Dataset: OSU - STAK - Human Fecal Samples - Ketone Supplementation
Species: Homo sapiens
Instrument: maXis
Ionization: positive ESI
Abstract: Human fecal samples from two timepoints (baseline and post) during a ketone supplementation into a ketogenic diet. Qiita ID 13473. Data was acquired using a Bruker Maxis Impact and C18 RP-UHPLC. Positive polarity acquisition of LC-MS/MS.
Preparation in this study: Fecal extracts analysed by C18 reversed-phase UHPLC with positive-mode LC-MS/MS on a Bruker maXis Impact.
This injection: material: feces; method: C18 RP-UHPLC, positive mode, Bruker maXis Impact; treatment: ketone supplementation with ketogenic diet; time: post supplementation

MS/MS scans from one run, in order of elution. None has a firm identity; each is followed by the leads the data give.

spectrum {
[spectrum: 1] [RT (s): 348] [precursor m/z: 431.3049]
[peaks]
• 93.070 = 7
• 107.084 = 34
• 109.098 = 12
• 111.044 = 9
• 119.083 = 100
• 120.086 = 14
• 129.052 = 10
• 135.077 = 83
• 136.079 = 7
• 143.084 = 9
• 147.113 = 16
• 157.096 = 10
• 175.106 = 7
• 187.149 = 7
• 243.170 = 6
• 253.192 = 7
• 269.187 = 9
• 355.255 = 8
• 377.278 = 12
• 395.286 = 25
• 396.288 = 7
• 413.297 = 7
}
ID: Losses from the precursor: 2 H2O to 395.286. Low-mass fragments fit 93.070 C7H9+.

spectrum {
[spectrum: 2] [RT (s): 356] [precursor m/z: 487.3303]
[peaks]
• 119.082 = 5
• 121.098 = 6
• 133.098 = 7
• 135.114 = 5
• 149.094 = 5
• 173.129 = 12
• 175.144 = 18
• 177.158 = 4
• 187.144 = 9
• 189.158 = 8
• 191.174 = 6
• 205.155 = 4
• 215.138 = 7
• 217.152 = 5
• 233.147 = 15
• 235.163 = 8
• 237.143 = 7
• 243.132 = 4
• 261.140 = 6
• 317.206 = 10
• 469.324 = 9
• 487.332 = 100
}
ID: Unknown.

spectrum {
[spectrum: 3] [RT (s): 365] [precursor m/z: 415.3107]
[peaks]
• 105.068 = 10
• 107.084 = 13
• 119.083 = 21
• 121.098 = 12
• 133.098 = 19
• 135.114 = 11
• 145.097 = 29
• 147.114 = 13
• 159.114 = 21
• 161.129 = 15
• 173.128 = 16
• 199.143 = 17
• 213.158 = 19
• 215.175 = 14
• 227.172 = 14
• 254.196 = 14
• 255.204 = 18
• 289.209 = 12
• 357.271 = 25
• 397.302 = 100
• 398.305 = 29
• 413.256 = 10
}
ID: Losses from the precursor: H2O to 397.302.
